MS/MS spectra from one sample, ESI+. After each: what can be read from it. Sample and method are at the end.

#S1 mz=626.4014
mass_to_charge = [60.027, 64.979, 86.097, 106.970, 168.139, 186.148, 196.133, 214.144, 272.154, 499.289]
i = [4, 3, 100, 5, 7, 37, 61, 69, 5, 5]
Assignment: [M+H]+ of C32H55N3O9; a weak lead is CCC1OC(=O)C(C(C)C)N(C)C(=O)C(C(C)C)OC(=O)C(C(C)C)N(C)C(=O)C(C(C)C)OC(=O)C(C(C)C)N(C)C1=O or something close to it. Class: Peptidomimetics. RT = 417 s.
Ranked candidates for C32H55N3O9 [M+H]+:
CCC1OC(=O)C(C(C)C)N(C)C(=O)C(C(C)C)OC(=O)C(C(C)C)N(C)C(=O)C(C(C)C)OC(=O)C(C(C)C)N(C)C1=O (0.12)
enniatin K1, CCC1C(=O)OC(C(C)C)C(=O)N(C)C(C(C)C)C(=O)OC(C(C)C)C(=O)N(C)C(C(C)C)C(=O)OC(C(C)C)C(=O)N1C (0.08)
enniatin B2, CC(C)C1NC(=O)C(C(C)C)OC(=O)C(C(C)C)N(C)C(=O)C(C(C)C)OC(=O)C(C(C)C)N(C)C(=O)C(C(C)C)OC1=O (0.06)
other (0.74)
Peak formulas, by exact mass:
86.097 C5H12N+
168.139 C10H18NO+
186.148 C10H20NO2+
196.133 C11H18NO2+
214.144 C11H20NO3+
499.289 C26H43O9+

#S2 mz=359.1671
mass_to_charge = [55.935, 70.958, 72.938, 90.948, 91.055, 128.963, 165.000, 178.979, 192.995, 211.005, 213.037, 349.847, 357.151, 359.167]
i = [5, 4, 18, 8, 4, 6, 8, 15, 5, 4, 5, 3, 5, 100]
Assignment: Reads as iron adduct ion (FeC17H34NOCl+). RT = 470 s

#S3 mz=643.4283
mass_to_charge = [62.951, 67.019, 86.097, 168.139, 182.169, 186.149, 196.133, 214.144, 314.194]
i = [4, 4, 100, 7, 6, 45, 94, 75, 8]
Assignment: [M+NH4]+ of C32H55N3O9; a weak lead is CCC1OC(=O)C(C(C)C)N(C)C(=O)C(C(C)C)OC(=O)C(C(C)C)N(C)C(=O)C(C(C)C)OC(=O)C(C(C)C)N(C)C1=O or something close to it. Class: Peptidomimetics. RT = 417 s.
Ranked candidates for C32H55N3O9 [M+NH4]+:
CCC1OC(=O)C(C(C)C)N(C)C(=O)C(C(C)C)OC(=O)C(C(C)C)N(C)C(=O)C(C(C)C)OC(=O)C(C(C)C)N(C)C1=O (0.20)
enniatin B2, CC(C)C1NC(=O)C(C(C)C)OC(=O)C(C(C)C)N(C)C(=O)C(C(C)C)OC(=O)C(C(C)C)N(C)C(=O)C(C(C)C)OC1=O (0.16)
enniatin K1, CCC1C(=O)OC(C(C)C)C(=O)N(C)C(C(C)C)C(=O)OC(C(C)C)C(=O)N(C)C(C(C)C)C(=O)OC(C(C)C)C(=O)N1C (0.10)
other (0.54)
Peak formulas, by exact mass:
86.097 C5H12N+
168.139 C10H18NO+
186.149 C10H20NO2+
196.133 C11H18NO2+
214.144 C11H20NO3+

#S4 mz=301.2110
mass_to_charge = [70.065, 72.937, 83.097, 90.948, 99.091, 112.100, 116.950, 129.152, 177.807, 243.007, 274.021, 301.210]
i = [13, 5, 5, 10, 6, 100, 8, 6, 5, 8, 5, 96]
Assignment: By mass alone: 99.091 C5H11N2+, 70.065 C4H8N+. Ranked ion formulas (unconfirmed): C15H29N2O4+, score 0.10. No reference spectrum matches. RT = 495 s

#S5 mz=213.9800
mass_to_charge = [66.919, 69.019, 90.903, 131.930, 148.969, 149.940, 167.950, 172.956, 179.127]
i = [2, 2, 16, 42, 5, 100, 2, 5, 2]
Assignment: Reads as inorganic or metal-containing ion. RT = 438 s

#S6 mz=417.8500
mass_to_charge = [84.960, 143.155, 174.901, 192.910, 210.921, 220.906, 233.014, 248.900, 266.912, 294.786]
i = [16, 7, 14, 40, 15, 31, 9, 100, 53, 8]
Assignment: Reads as inorganic or metal-containing ion. RT = 724 s

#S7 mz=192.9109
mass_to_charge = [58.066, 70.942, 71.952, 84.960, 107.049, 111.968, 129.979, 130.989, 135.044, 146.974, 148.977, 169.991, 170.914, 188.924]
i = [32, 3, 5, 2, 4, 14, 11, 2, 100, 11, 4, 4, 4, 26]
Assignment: Reads as inorganic or metal-containing ion. This scan alone may not settle the call. RT = 732 s

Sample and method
Organism: Mus musculus
Instrument: Q Exactive
Study design: Male C57BL/6N mice were immunized with heat-killed Mycobacterium vaccae or vehicle, then exposed to normal light:dark cycles or chronic disruption of rhythms, followed by acute social defeat or home cage control. Plasma metabolome was profiled by LC-MS/MS on day 64.
Preparation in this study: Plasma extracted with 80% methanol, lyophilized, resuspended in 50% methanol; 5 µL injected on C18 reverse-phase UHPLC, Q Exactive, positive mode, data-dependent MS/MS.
Material: blood plasma
Strain: C57BL/6N
Latitude and longitude as deposited: 40.10 N, 107.25 W
Treatment: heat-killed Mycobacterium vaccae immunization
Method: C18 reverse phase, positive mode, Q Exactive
Setting: normal light:dark cycle
Time: day 64
Social defeat: yes
Project: ONR Primary - plasma
Accession: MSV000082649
